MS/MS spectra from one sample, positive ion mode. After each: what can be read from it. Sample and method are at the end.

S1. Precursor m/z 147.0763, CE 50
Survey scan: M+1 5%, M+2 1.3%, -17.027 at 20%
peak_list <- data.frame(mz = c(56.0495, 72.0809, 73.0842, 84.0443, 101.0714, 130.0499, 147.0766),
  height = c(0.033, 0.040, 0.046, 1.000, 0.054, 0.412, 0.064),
  ann = c(NA, NA, NA, "C4H6NO+", "C4H9N2O+", "C5H8NO3+", "C5H11N2O3+ (precursor)"))
Which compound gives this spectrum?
Likely Glutamine, NC(=O)CCC(N)C(=O)O (C5H10N2O3, [M+H]+). Likely class: Carboxylic acids and derivatives. RT = 9.9 min.
Chance of each structure for C5H10N2O3 [M+H]+: Glutamine, NC(=O)CCC(N)C(=O)O (0.78) | not listed (0.22)

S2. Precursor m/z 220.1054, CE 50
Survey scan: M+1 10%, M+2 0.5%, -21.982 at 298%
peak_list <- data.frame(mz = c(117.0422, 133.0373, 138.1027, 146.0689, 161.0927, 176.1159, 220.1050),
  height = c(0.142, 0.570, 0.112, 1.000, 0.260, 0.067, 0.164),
  ann = c("C5H6N2Na+", "C5H6N2NaO+", "C7H12N3+", "C6H9N3Na+", NA, "C8H15N3Na+", "C9H15N3NaO2+ (precursor)"))
Annotation?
[M+Na]+ of C9H15N3O2; best candidate, uncertain: Hercynine, C[N+](C)(C)C(Cc1cnc[nH]1)C(=O)[O-]. Likely class: Carboxylic acids and derivatives. RT = 9.9 min.
Chance of each structure for C9H15N3O2 [M+Na]+: Hercynine, C[N+](C)(C)C(Cc1cnc[nH]1)C(=O)[O-] (0.58) | not listed (0.42)

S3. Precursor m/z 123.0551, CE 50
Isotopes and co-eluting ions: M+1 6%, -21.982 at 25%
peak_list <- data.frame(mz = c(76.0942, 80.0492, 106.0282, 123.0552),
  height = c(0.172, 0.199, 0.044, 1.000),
  ann = c(NA, "C5H6N+", "C6H4NO+", "C6H7N2O+ (precursor)"))
Best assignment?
C6H7N2O+; most likely C6H6N2O as [M+H]+. No structure assigned. RT = 9.9 min.
Chance of each structure for C6H6N2O [M+H]+: Nicotinamide, NC(=O)c1cccnc1 (0.49) | Isonicotinamide, NC(=O)c1ccncc1 (0.07) | not listed (0.44)

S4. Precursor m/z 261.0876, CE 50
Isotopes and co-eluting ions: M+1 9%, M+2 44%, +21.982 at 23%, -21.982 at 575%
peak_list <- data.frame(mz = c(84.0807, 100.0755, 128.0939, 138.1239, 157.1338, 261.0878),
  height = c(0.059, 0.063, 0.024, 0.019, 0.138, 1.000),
  ann = c("C5H10N+", "C5H10NO+", NA, NA, "C8H17N2O+", "C8H18N2NaO4S+ (precursor)"))
Which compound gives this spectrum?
C8H18N2NaO4S+; most likely C8H18N2O4S as [M+Na]+. No structure assigned. RT = 9.9 min.
Chance of each structure for C8H18N2O4S [M+Na]+: 4-(2-Hydroxyethyl)-1-piperazineethanesulfonic acid, O=S(=O)(O)CCN1CCN(CCO)CC1 (0.32) | CC(=O)NCCCN(C)CCS(=O)(=O)O (in silico) (0.04) | not listed (0.64)

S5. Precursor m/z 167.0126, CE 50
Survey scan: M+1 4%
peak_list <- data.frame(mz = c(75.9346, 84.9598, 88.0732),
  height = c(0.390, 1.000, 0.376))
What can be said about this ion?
Reads as inorganic or metal-containing ion. This scan alone may not settle the call. RT = 9.9 min

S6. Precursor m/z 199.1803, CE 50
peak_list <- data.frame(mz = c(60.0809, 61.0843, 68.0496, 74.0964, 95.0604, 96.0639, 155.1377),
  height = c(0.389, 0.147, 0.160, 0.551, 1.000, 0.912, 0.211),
  ann = c("C3H10N+", NA, "C4H6N+", "C4H12N+", "C5H7N2+", NA, NA))
What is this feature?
Ion formula probably C11H23N2O+. The spectrum may be mixed. RT = 9.9 min

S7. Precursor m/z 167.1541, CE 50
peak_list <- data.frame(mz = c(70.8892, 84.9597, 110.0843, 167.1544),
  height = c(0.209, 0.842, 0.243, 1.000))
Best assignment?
Ion formula probably C10H19N2+. This scan alone may not settle the call. The spectrum may be mixed. RT = 9.9 min

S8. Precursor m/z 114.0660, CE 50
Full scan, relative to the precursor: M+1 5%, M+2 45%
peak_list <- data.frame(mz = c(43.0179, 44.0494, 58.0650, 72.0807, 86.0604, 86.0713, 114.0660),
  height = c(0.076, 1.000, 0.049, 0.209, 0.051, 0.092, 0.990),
  ann = c("C2H3O+", "C2H6N+", "C3H8N+", NA, NA, "C3H8N3+", "C4H8N3O+ (precursor)"))
What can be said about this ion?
Likely Creatinine, CN1CC(=O)NC1=N (C4H7N3O, [M+H]+). Likely class: Carboxylic acids and derivatives. RT = 9.9 min.
Chance of each structure for C4H7N3O [M+H]+: Creatinine, CN1CC(=O)NC1=N (0.87) | not listed (0.13)

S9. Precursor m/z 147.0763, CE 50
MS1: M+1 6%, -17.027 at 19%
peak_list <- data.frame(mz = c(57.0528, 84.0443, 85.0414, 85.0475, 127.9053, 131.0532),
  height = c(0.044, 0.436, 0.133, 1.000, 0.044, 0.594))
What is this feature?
Composition C5H11N2O3+; not identified further. Much of the strong signal is not assigned to this ion. RT = 9.9 min

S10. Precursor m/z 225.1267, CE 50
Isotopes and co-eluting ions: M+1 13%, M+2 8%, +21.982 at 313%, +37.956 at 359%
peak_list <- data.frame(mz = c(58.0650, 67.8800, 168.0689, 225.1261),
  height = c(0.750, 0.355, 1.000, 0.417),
  ann = c("C3H8N+", NA, "C5H14NO3S+", "C8H21N2O3S+ (precursor)"))
Annotation?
Composition C8H21N2O3S+; not identified further. This scan alone may not settle the call. RT = 9.9 min.
Chance of each structure for C8H21N2O3S [M]+: 3-aminopropyl-dimethyl-(3-sulfopropyl)azanium, C[N+](C)(CCCN)CCCS(=O)(=O)O (0.30) | not listed (0.70)

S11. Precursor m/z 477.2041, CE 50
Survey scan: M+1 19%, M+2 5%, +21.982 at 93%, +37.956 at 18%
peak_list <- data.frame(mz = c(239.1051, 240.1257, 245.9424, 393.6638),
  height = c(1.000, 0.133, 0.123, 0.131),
  ann = c(NA, "C9H22NO4S+", NA, NA))
Which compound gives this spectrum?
Likely 4-(2-Hydroxyethyl)-1-piperazineethanesulfonic acid, O=S(=O)(O)CCN1CCN(CCO)CC1 (C8H18N2O4S, [2M+H]+). Likely class: Diazinanes. This ion alone may not settle the call. RT = 9.9 min

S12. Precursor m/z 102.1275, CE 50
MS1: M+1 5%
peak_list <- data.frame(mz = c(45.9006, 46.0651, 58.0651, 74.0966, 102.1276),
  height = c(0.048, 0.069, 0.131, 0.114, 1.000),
  ann = c(NA, "C2H8N+", "C3H8N+", "C4H12N+", "C6H16N+ (precursor)"))
Best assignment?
Likely Triethylamine, CCN(CC)CC (C6H15N, [M+H]+). Likely class: Organonitrogen compounds. RT = 9.9 min.
Chance of each structure for C6H15N [M+H]+: Triethylamine, CCN(CC)CC (0.71) | not listed (0.29)

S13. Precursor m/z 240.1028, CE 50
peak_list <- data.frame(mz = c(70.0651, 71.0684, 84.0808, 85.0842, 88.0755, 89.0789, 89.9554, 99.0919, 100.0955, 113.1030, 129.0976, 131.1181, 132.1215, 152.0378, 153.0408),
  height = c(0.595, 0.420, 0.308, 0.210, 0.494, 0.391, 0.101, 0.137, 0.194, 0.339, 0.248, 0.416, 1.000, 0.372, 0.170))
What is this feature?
Low-mass fragments fit 131.1181 C6H15N2O+, 99.0919 C5H11N2+, 88.0755 C4H10NO+, 84.0808 C5H10N+, 70.0651 C4H8N+. Possible markers: 84.0808 (lysine or pipecolate immonium), 70.0651 (proline immonium). The spectrum may be mixed. RT = 9.9 min

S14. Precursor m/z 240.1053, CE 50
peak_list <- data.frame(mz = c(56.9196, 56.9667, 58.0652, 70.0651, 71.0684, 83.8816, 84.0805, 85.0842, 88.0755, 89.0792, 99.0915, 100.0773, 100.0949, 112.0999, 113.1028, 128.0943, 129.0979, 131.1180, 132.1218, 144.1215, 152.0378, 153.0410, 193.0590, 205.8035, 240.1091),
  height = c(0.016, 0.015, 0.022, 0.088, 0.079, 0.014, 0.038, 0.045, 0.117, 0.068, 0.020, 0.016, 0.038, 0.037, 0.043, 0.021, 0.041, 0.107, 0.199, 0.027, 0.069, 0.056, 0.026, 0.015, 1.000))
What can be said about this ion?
Low-mass fragments fit 88.0755 C4H10NO+, 84.0805 C5H10N+, 70.0651 C4H8N+, 58.0652 C3H8N+. Possible markers: 84.0805 (lysine or pipecolate immonium), 70.0651 (proline immonium). The spectrum may be mixed. RT = 9.9 min

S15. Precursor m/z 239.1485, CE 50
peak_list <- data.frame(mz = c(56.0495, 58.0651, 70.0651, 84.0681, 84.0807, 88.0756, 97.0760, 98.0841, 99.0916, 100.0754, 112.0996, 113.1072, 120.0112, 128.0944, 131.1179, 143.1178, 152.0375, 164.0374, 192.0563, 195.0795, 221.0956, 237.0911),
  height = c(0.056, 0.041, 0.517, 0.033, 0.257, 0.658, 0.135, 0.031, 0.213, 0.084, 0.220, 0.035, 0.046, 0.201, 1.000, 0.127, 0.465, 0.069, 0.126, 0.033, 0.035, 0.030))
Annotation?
Low-mass fragments fit 143.1178 C7H15N2O+, 131.1179 C6H15N2O+, 100.0754 C5H10NO+, 99.0916 C5H11N2+, 97.0760 C5H9N2+, 88.0756 C4H10NO+, 84.0807 C5H10N+, 70.0651 C4H8N+, 56.0495 C3H6N+. Possible markers: 84.0807 (lysine or pipecolate immonium), 70.0651 (proline immonium). The spectrum may be mixed. RT = 9.9 min

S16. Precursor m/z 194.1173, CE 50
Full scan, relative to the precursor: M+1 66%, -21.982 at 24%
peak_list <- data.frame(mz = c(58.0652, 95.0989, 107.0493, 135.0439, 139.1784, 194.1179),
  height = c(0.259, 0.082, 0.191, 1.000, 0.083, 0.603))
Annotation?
Mass differences fit C3H9N to 135.0439. Low-mass fragments fit 107.0493 C7H7O+, 58.0652 C3H8N+. RT = 9.9 min

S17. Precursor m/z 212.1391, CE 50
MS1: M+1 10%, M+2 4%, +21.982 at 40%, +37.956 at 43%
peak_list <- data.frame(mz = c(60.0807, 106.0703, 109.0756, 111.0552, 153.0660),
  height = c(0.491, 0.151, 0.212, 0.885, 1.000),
  ann = c("C3H10N+", NA, "C6H9N2+", "C5H7N2O+", "C7H9N2O2+"))
Annotation?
C10H18N3O2+; most likely C10H17N3O2 as [M+H]+. No structure assigned. RT = 9.9 min

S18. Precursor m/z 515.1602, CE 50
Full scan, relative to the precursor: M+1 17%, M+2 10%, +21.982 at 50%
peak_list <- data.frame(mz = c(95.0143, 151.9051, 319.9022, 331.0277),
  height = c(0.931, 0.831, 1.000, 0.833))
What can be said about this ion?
Ion formula probably C16H36KN4O8S2+. This ion alone may not settle the call. Much of the strong signal is not assigned to this ion. RT = 9.9 min

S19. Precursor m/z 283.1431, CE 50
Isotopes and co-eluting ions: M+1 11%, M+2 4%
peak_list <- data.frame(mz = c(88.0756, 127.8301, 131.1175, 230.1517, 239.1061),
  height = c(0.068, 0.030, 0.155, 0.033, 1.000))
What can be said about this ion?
Low-mass fragments fit 131.1175 C6H15N2O+, 88.0756 C4H10NO+. Formula candidates: C17H19N2O2+ (68% of fragment height). RT = 9.9 min

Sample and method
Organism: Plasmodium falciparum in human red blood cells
Instrument: Thermo Orbitrap Exploris 240
Dose: 41 µM
Health: infected
Strain: PfD7-GFP
Time: 8 h
Material: red blood cells
Sample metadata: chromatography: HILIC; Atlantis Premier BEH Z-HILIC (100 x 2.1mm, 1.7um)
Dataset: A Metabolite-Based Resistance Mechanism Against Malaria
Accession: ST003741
